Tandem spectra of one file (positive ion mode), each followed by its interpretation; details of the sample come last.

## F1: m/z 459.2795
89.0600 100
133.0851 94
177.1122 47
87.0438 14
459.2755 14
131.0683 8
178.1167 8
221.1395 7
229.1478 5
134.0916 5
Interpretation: Likely decaethylene glycol, OCCOCCOCCOCCOCCOCCOCCOCCOCCOCCO (C20H42O11, [M+H]+). A better scan would help confirm this. Observed at 0.6 min.
Ranked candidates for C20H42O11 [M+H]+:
- decaethylene glycol, OCCOCCOCCOCCOCCOCCOCCOCCOCCOCCO: 0.74
- other: 0.26
Fragment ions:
- 459.2755: C20H43O11+ precursor
- 221.1395: C10H21O5+ (*CCOCCOCCOCCOCCO)
- 177.1122: C8H17O4+ (*CCOCCOCCOCCO)
- 133.0851: C6H13O3+ (*CCOCCOCCO)
- 89.0600: C4H9O2+ (*CCOCCO)
- 87.0438: C4H7O2+

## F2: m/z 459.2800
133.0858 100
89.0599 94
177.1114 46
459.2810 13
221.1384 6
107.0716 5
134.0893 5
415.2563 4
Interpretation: [M+H]+ of C20H42O11; best candidate, uncertain: decaethylene glycol, OCCOCCOCCOCCOCCOCCOCCOCCOCCOCCO. Class: Organooxygen compounds. Observed at 0.6 min.
Ranked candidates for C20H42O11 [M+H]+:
- decaethylene glycol, OCCOCCOCCOCCOCCOCCOCCOCCOCCOCCO: 0.56
- other: 0.44
Fragment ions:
- 459.2810: C20H43O11+ precursor
- 221.1384: C10H21O5+
- 177.1114: C8H17O4+
- 133.0858: C6H13O3+
- 89.0599: C4H9O2+

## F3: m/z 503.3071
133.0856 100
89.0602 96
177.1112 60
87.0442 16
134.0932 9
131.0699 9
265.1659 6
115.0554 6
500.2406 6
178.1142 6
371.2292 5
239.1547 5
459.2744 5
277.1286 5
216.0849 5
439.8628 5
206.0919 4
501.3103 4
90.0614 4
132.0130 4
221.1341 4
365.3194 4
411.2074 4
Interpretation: [M+H]+ of C22H46O12; best candidate, uncertain: undecaethylene glycol, OCCOCCOCCOCCOCCOCCOCCOCCOCCOCCOCCO. Class: Organooxygen compounds. Observed at 0.7 min.
Ranked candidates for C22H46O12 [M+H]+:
- undecaethylene glycol, OCCOCCOCCOCCOCCOCCOCCOCCOCCOCCOCCO: 0.65
- other: 0.35
Fragment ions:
- 371.2292: C16H35O9+
- 265.1659: C12H25O6+
- 133.0856: C6H13O3+
- 131.0699: C6H11O3+
- 89.0602: C4H9O2+
- 87.0442: C4H7O2+

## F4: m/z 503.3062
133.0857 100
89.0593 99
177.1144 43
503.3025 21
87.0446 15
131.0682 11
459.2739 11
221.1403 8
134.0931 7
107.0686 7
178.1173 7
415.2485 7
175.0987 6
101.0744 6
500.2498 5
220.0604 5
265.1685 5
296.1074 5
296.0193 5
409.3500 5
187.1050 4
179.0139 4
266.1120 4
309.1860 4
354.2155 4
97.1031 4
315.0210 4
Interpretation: Ion formula probably C22H47O12+. This ion alone may not settle the call. Observed at 0.7 min.
Fragment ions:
- 503.3025: C22H47O12+ precursor
- 133.0857: C6H13O3+
- 89.0593: C4H9O2+
- 87.0446: C4H7O2+

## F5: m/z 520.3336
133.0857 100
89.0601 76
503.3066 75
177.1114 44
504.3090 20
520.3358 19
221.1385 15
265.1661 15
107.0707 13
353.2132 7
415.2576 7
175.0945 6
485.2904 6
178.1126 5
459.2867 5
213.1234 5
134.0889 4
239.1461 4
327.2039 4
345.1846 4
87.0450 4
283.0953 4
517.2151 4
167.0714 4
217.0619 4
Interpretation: [M+NH4]+ of C22H46O12; best candidate, uncertain: undecaethylene glycol, OCCOCCOCCOCCOCCOCCOCCOCCOCCOCCOCCO. Class: Organooxygen compounds. Observed at 0.7 min.
Ranked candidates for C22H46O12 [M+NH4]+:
- undecaethylene glycol, OCCOCCOCCOCCOCCOCCOCCOCCOCCOCCOCCO: 0.54
- other: 0.46
Fragment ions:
- 520.3358: C22H50NO12+ precursor
- 503.3066: C22H47O12+ loss of NH3
- 265.1661: C12H25O6+
- 221.1385: C10H21O5+
- 177.1114: C8H17O4+
- 167.0714: C9H11O3+
- 133.0857: C6H13O3+
- 107.0707: C4H11O3+
- 89.0601: C4H9O2+
- 87.0450: C4H7O2+

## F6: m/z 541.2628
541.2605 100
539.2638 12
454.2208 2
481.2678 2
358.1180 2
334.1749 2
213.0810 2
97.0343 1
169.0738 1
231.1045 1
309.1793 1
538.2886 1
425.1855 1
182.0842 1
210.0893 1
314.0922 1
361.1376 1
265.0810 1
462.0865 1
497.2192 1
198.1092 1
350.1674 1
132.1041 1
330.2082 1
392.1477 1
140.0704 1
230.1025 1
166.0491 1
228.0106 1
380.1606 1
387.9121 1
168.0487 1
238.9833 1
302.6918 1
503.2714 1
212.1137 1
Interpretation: Ion formula probably C22H46KO12+. This ion alone may not settle the call. Observed at 0.7 min.

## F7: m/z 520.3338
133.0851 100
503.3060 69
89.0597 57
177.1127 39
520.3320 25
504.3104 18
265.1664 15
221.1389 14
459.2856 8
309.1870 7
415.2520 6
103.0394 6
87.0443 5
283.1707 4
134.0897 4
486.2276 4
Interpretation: [M+NH4]+ of C22H46O12; best candidate, uncertain: undecaethylene glycol, OCCOCCOCCOCCOCCOCCOCCOCCOCCOCCOCCO. Class: Organooxygen compounds. Observed at 0.7 min.
Ranked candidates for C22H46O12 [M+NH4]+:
- undecaethylene glycol, OCCOCCOCCOCCOCCOCCOCCOCCOCCOCCOCCO: 0.55
- other: 0.45
Fragment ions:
- 520.3320: C22H50NO12+ precursor
- 503.3060: C22H47O12+ loss of NH3
- 283.1707: C19H23O2+
- 265.1664: C15H23NO3+•
- 221.1389: C10H21O5+
- 177.1127: C8H17O4+
- 133.0851: C6H13O3+
- 103.0394: C4H7O3+
- 89.0597: C4H9O2+
- 87.0443: C4H7O2+

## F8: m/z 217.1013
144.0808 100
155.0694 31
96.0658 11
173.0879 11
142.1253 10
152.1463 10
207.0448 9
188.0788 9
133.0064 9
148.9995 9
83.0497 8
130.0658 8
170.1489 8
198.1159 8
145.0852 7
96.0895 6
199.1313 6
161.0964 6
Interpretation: Small ions: 83.0497 C5H7O+. Observed at 0.7 min.

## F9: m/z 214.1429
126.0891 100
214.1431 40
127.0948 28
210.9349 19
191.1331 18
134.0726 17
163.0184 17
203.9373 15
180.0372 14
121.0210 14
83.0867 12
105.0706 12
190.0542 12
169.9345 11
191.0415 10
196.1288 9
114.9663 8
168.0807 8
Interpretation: Ion formula probably C11H20NO3+. This spectrum alone may not be enough to confirm it. Much of the strong signal is not assigned to this ion. Observed at 0.8 min.

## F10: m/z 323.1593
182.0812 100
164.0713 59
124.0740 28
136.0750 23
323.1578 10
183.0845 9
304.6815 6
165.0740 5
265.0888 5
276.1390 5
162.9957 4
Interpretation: Ion formula probably C16H23N2O5+. This spectrum alone may not be enough to confirm it. Observed at 0.9 min.
Fragment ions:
- 323.1578: C16H23N2O5+ precursor
- 182.0812: C9H12NO3+
- 164.0713: C9H10NO2+
- 136.0750: C8H10NO+

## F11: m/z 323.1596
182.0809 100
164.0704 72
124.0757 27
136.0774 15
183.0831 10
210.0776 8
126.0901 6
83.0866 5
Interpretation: Ion formula probably C16H23N2O5+. This spectrum alone may not be enough to confirm it. Observed at 0.9 min.
Fragment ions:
- 182.0809: C9H12NO3+
- 164.0704: C9H10NO2+
- 124.0757: C7H10NO+

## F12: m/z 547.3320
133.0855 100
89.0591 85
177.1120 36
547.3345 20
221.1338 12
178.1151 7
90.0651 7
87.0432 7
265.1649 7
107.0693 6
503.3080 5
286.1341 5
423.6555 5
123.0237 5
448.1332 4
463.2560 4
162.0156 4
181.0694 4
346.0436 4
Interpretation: [M+H]+ of C24H50O13; best candidate, uncertain: dodecaethylene glycol, OCCOCCOCCOCCOCCOCCOCCOCCOCCOCCOCCOCCO. Class: Organooxygen compounds. Observed at 0.9 min.
Ranked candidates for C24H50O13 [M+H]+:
- dodecaethylene glycol, OCCOCCOCCOCCOCCOCCOCCOCCOCCOCCOCCOCCO: 0.67
- other: 0.33
Fragment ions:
- 547.3345: C24H51O13+ precursor
- 503.3080: C22H47O12+ loss of C2H4O
- 463.2560: C22H39O10+ loss of C2H12O3
- 265.1649: C12H25O6+
- 177.1120: C8H17O4+
- 133.0855: C6H13O3+
- 89.0591: C4H9O2+
- 87.0432: C4H7O2+

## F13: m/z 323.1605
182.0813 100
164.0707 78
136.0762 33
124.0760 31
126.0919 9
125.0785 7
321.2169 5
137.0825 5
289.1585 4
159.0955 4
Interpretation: Ion formula probably C16H23N2O5+. Observed at 1.0 min.
Fragment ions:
- 182.0813: C9H12NO3+
- 164.0707: C9H10NO2+
- 136.0762: C8H10NO+
- 126.0919: C7H12NO+
- 124.0760: C7H10NO+

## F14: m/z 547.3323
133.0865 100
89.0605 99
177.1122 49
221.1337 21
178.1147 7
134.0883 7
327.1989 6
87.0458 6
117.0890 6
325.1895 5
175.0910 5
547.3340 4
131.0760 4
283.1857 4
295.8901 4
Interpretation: Likely dodecaethylene glycol, OCCOCCOCCOCCOCCOCCOCCOCCOCCOCCOCCOCCO (C24H50O13, [M+H]+). A better scan would help confirm this. Observed at 1.0 min.
Ranked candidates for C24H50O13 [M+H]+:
- dodecaethylene glycol, OCCOCCOCCOCCOCCOCCOCCOCCOCCOCCOCCOCCO: 0.77
- OCCOCCOCCOCCOCCOCCCCOCCOCCOCCOCCOCCOO: 0.07
- other: 0.16
Fragment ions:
- 547.3340: C24H51O13+ precursor
- 221.1337: C17H17+
- 177.1122: C8H17O4+ (*CCOCCOCCOCCO)
- 133.0865: C6H13O3+ (*CCOCCOCCO)
- 89.0605: C4H9O2+ (*CCOCCO)

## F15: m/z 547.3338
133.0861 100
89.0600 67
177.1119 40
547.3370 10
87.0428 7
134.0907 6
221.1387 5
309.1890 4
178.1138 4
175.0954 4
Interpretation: [M+H]+ of C24H50O13; best candidate, uncertain: dodecaethylene glycol, OCCOCCOCCOCCOCCOCCOCCOCCOCCOCCOCCOCCO. Class: Organooxygen compounds. Observed at 1.0 min.
Ranked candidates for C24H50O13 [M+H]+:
- dodecaethylene glycol, OCCOCCOCCOCCOCCOCCOCCOCCOCCOCCOCCOCCO: 0.69
- other: 0.31
Fragment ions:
- 547.3370: C24H51O13+ precursor
- 221.1387: C10H21O5+
- 177.1119: C8H17O4+
- 133.0861: C6H13O3+
- 89.0600: C4H9O2+

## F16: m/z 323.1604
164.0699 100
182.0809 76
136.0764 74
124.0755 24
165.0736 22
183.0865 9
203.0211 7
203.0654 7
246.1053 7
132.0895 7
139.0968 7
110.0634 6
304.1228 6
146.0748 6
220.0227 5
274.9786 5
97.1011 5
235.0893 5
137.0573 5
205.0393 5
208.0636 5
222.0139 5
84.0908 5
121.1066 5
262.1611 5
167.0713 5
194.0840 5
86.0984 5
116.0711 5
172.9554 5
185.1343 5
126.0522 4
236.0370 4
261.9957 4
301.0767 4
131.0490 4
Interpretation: Ion formula probably C16H23N2O5+. This spectrum alone may not be enough to confirm it. Observed at 1.0 min.
Fragment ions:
- 182.0809: C9H12NO3+
- 167.0713: C9H11O3+
- 164.0699: C9H10NO2+
- 136.0764: C8H10NO+
- 131.0490: C9H7O+
- 124.0755: C7H10NO+
- 116.0711: C5H10NO2+
- 97.1011: C7H13+

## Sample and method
Source: Homo sapiens
Acquired on: maXis
Study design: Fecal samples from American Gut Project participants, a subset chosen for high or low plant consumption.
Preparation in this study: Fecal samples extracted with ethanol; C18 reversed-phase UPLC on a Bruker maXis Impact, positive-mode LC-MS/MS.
Run details: material: feces; extract: ethanol; method: C18 RP-UPLC, Bruker maXis Impact, positive mode
Dataset: AGP high/low plant consumption subset
Keywords: fecal, human
MassIVE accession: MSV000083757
